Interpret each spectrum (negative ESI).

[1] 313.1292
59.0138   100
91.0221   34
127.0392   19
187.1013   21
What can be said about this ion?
Tentative composition C15H21O7-. A better scan would help confirm this. The spectrum may be mixed. Retention time: 8.9 min. CE 30.
Assigned peaks: 127.0392 = C6H7O3- | 59.0138 = C2H3O2-

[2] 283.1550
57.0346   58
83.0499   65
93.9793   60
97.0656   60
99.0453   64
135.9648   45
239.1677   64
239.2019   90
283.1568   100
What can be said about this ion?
Composition C15H23O5-; not identified further. A better scan would help confirm this. The spectrum may be mixed. Retention time: 8.9 min. CE 30.

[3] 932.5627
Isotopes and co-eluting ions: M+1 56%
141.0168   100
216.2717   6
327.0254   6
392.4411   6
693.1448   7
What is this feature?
Tentative composition C49H84NNaO12P-. This ion alone may not settle the call. Retention time: 8.8 min. CE 30.
Assigned peaks: 327.0254 = C11H13NaO8P- | 141.0168 = C4H6NaO4-

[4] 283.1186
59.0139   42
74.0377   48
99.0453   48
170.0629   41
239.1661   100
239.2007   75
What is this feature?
Tentative composition C14H19O6-. A better scan would help confirm this. The spectrum may be mixed. Retention time: 8.8 min. CE 30.

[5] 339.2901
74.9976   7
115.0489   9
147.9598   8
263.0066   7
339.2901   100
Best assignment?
Tentative composition C21H39O3-. The spectrum may be mixed. Retention time: 8.9 min. CE 30.

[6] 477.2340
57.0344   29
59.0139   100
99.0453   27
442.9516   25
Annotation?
Composition C22H37O11-; not identified further. A better scan would help confirm this. The spectrum may be mixed. Retention time: 8.8 min. CE 30.
Assigned peaks: 99.0453 = C5H7O2- | 59.0139 = C2H3O2- | 57.0344 = C3H5O-

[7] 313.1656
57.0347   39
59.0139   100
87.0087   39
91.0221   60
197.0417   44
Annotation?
Tentative composition C16H25O6-. A better scan would help confirm this. The spectrum may be mixed. Retention time: 8.8 min. CE 30.
Assigned peaks: 87.0087 = C3H3O3- | 59.0139 = C2H3O2- | 57.0347 = C3H5O-

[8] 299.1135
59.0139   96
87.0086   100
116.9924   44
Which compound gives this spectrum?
Tentative composition C14H19O7-. The spectrum may be mixed. Retention time: 8.8 min. CE 30.
Assigned peaks: 87.0086 = C3H3O3- | 59.0139 = C2H3O2-

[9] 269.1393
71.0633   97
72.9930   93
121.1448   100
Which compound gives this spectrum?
Tentative composition C14H21O5-. A better scan would help confirm this. The spectrum may be mixed. Retention time: 8.8 min. CE 30.

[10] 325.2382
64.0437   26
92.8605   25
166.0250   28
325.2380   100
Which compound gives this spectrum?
Tentative composition C19H33O4-. A better scan would help confirm this. The spectrum may be mixed. Retention time: 8.9 min. CE 30.

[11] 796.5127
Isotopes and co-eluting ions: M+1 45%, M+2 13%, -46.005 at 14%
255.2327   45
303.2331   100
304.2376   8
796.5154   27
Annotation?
Tentative composition C43H75NO10P-. Retention time: 8.9 min. CE 30.
Assigned peaks: 796.5154 = C43H75NO10P- (precursor) | 303.2331 = C20H31O2- | 255.2327 = C16H31O2-

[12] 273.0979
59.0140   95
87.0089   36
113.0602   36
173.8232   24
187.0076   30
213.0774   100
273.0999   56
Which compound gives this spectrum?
Precursor loses C2H4O2 to 213.0774. Formula candidates: C12H17O7- (score 0.80, explains 61%). Top candidate: [M-H]- of C12H18O7. Assuming C12H17O7-: main product ions: 213.0774 C10H13O5-, 113.0602 C6H9O2-, 87.0089 C3H3O3-, 59.0140 C2H3O2-. The spectrum may be mixed. Retention time: 8.8 min. CE 30.

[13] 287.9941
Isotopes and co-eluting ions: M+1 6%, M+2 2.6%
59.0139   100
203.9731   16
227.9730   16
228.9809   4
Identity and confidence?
Precursor loses C2H4O2 to 227.9730. Formula candidates: C8H8N3O5P2- (score 0.66, explains 96%); C6H11NO8PS- (score 0.28, explains 100%). Top candidate: [M-H]- of C8H9N3O5P2. Assuming C8H8N3O5P2-: assigned ions: 227.9730 C6H4N3O3P2-, 203.9731 C4H4N3O3P2-, 59.0139 C2H3O2-. Retention time: 8.9 min. CE 30.

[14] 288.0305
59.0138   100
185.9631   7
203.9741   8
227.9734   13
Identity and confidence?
Formula candidates: C11H12Cl2N3O2- (score 0.65, explains 86%). Top candidate: [M-H]- of C11H13Cl2N3O2. Assuming C11H12Cl2N3O2-: fragments: 227.9734 C8H4Cl2N3O-, 203.9741 C6H4Cl2N3O-, 185.9631 C6H2Cl2N3-, 59.0138 C2H3O2-. The spectrum may be mixed. Retention time: 8.8 min. CE 30.

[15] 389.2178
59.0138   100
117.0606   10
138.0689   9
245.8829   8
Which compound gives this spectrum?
Tentative composition C19H33O8-. The spectrum may be mixed. Retention time: 8.8 min. CE 30.
Assigned peaks: 59.0138 = C2H3O2-

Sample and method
Organism or sample type: Caenorhabditis elegans
Instrument: Thermo Orbitrap ID-X Tribrid
Method: negative mode lipidomics, C18
Medium: NGM plates with OP50, 51 mM NaCl
Genotype: wild type
Material: whole worms (day 1 adults)
Time: day 1 adult
Sample: sample source: C.Elegans tissue
Project: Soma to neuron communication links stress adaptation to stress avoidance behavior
